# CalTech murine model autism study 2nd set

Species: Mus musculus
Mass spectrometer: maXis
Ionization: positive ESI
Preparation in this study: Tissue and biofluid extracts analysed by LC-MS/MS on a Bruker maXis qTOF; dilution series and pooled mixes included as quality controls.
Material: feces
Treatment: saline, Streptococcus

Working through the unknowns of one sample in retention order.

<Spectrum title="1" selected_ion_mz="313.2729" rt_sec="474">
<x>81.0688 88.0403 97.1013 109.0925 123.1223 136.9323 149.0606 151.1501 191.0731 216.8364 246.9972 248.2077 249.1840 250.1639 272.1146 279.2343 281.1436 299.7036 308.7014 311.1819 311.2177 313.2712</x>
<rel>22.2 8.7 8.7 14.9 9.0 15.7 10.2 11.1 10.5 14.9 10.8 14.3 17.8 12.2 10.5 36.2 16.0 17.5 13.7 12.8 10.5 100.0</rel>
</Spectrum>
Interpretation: Best ion formula, uncertain: C19H37O3+. Much of the strong signal is not assigned to this ion.

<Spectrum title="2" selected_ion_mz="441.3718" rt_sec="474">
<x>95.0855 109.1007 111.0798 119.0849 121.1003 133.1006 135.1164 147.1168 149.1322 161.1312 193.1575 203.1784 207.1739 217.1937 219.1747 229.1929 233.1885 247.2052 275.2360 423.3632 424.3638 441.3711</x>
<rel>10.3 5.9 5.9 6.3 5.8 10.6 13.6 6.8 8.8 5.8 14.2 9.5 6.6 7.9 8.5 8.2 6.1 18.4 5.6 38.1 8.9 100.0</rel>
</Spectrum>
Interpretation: Composition C30H49O2+; not identified further.
Fragment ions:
- 95.0855: C7H11+
- 109.1007: C8H13+
- 111.0798: C7H11O+
- 119.0849: C9H11+
- 121.1003: C9H13+
- 133.1006: C10H13+
- 135.1164: C10H15+
- 147.1168: C11H15+
- 149.1322: C11H17+
- 161.1312: C12H17+
- 193.1575: C13H21O+
- 203.1784: C15H23+
- 207.1739: C14H23O+
- 217.1937: C16H25+
- 233.1885: C16H25O+
- 247.2052: C17H27O+
- 275.2360: C19H31O+
- 441.3711: C30H49O2+ precursor

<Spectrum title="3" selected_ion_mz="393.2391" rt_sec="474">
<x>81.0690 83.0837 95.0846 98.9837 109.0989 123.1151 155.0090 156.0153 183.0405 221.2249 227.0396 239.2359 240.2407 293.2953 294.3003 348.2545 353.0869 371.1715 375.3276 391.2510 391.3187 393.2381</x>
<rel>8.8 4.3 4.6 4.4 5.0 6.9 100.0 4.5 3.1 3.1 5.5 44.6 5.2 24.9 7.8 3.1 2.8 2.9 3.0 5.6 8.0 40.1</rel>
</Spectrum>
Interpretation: Best ion formula, uncertain: C19H38O6P+. This scan alone may not settle the call.
Fragment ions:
- 81.0690: C6H9+
- 95.0846: C7H11+
- 98.9837: H4O4P+
- 155.0090: C3H8O5P+
- 239.2359: C16H31O+
- 393.2381: C19H38O6P+ precursor

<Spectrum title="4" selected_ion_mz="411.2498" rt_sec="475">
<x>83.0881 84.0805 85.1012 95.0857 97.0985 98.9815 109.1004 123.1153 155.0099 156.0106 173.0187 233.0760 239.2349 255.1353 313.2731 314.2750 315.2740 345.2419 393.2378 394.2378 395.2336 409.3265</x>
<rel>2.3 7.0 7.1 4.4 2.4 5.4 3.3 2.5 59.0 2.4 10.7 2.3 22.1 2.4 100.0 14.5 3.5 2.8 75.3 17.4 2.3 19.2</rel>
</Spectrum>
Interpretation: Probably LPA 16:0, C19H39O7P, as [M+H]+.
Fragment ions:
- 85.1012: C6H13+
- 95.0857: C7H11+
- 155.0099: C3H8O5P+
- 239.2349: C16H31O+
- 313.2731: C19H37O3+ (H3PO4 lost)
- 393.2378: C19H38O6P+ (H2O lost)

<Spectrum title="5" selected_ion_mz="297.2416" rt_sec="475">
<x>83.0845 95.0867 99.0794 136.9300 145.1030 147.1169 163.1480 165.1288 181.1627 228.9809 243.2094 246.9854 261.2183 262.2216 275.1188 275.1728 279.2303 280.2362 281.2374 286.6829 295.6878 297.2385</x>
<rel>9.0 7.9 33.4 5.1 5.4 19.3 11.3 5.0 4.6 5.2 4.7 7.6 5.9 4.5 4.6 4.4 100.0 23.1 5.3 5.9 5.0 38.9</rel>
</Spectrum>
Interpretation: Composition C18H33O3+; not identified further. This scan alone may not settle the call.
Fragment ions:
- 83.0845: C6H11+
- 99.0794: C6H11O+
- 147.1169: C11H15+
- 163.1480: C12H19+
- 243.2094: C18H27+ (3 H2O lost)
- 279.2303: C18H31O2+ (H2O lost)
- 297.2385: C18H33O3+ precursor

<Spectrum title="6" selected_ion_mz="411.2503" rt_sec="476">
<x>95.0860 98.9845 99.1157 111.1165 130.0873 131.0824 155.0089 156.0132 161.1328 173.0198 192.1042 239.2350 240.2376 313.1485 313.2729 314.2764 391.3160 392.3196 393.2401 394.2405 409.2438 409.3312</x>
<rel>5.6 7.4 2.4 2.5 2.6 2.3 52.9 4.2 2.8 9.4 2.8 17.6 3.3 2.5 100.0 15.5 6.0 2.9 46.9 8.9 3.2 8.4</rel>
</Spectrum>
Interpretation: Best ion formula, uncertain: C19H40O7P+. Another ion of the same compound would help confirm this.
Fragment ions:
- 95.0860: C7H11+
- 98.9845: H4O4P+
- 155.0089: C3H8O5P+
- 173.0198: C3H10O6P+
- 239.2350: C16H31O+
- 313.2729: C19H37O3+ (H3PO4 lost)
- 393.2401: C19H38O6P+ (H2O lost)

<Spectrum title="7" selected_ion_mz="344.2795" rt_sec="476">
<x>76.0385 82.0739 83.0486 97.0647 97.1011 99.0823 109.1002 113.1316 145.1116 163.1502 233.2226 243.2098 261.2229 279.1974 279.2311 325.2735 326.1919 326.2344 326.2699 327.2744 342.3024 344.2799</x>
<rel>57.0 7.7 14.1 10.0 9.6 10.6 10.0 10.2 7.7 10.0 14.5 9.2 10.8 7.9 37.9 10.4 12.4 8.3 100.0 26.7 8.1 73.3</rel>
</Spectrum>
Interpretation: Composition C19H38NO4+; not identified further.

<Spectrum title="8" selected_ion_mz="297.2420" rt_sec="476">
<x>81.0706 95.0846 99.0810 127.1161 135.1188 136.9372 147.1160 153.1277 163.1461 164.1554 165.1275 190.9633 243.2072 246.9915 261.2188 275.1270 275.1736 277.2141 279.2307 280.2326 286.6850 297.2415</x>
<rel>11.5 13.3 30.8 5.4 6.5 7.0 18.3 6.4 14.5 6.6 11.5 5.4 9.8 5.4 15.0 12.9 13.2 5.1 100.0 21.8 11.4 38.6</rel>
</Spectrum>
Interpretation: Composition C18H33O3+; not identified further. This scan alone may not settle the call.
Fragment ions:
- 95.0846: C7H11+
- 99.0810: C6H11O+
- 147.1160: C11H15+
- 153.1277: C10H17O+
- 165.1275: C11H17O+
- 279.2307: C18H31O2+ (H2O lost)
- 297.2415: C18H33O3+ precursor

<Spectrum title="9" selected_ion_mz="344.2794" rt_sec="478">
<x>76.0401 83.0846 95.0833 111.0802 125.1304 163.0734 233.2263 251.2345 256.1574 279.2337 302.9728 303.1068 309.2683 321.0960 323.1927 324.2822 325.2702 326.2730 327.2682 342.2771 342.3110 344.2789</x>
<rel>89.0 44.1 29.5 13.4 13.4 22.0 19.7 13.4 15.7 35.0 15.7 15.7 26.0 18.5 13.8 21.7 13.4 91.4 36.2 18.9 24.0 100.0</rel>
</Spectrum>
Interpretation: Composition C19H38NO4+; not identified further.

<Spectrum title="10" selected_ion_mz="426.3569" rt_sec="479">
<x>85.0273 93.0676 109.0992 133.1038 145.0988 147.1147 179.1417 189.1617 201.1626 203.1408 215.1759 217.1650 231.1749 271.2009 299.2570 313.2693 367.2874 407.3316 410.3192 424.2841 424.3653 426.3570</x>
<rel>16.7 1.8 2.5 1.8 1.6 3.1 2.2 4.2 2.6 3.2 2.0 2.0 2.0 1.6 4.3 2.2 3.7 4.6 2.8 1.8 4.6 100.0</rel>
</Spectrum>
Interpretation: Best ion formula, uncertain: C25H48NO4+.

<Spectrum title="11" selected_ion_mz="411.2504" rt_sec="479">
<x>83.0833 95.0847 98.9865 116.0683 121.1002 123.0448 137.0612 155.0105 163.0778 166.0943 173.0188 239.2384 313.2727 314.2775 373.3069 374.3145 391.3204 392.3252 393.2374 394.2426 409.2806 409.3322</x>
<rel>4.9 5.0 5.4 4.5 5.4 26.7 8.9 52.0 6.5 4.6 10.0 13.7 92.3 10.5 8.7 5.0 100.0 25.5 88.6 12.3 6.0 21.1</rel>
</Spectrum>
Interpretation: Composition C19H40O7P+; not identified further. Likely class: Glycerophospholipids. This scan alone may not settle the call.
Fragment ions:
- 95.0847: C7H11+
- 121.1002: C9H13+
- 155.0105: C3H8O5P+
- 313.2727: C19H37O3+ (H3PO4 lost)
- 393.2374: C19H38O6P+ (H2O lost)

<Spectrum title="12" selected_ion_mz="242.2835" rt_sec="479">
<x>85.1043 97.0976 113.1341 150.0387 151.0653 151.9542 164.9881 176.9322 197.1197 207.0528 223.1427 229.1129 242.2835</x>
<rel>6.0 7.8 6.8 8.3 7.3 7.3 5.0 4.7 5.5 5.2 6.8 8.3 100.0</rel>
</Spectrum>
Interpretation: Composition C16H36N+; not identified further.

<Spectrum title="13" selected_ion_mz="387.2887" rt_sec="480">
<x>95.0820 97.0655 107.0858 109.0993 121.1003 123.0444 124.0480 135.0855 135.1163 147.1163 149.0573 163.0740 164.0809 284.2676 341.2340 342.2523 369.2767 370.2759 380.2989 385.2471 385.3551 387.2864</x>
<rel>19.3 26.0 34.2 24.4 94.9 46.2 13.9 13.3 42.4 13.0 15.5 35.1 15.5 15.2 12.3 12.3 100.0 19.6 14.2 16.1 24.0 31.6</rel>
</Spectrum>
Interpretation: Precursor loses H2O to 369.2767. Low-mass fragments fit 147.1163 C11H15+, 135.1163 C10H15+, 121.1003 C9H13+, 107.0858 C8H11+.

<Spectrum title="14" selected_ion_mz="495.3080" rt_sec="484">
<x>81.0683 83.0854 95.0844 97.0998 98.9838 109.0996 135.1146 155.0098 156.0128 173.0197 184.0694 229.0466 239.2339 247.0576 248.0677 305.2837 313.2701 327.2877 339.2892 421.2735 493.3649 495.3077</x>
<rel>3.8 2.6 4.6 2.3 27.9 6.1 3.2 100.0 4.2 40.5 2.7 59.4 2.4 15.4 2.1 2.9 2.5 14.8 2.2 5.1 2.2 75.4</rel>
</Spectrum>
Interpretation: Probably LPG O-18:2, C24H47O8P, as [M+H]+.
Fragment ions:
- 95.0844: C7H11+
- 98.9838: H4O4P+
- 155.0098: C3H8O5P+
- 173.0197: C3H10O6P+
- 229.0466: C6H14O7P+
- 247.0576: C6H16O8P+
- 327.2877: C20H39O3+
- 495.3077: C24H48O8P+ precursor

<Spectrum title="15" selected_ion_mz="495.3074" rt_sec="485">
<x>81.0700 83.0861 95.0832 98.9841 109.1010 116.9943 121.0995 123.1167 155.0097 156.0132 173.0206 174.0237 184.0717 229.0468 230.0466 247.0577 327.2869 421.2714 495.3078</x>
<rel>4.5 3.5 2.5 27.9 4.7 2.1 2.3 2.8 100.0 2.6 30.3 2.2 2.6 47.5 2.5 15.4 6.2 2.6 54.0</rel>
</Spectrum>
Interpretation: Probably LPG O-18:2, C24H47O8P, as [M+H]+.
Fragment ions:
- 81.0700: C6H9+
- 98.9841: H4O4P+
- 109.1010: C8H13+
- 155.0097: C3H8O5P+
- 173.0206: C3H10O6P+
- 229.0468: C6H14O7P+
- 247.0577: C6H16O8P+
- 327.2869: C20H39O3+
- 495.3078: C24H48O8P+ precursor
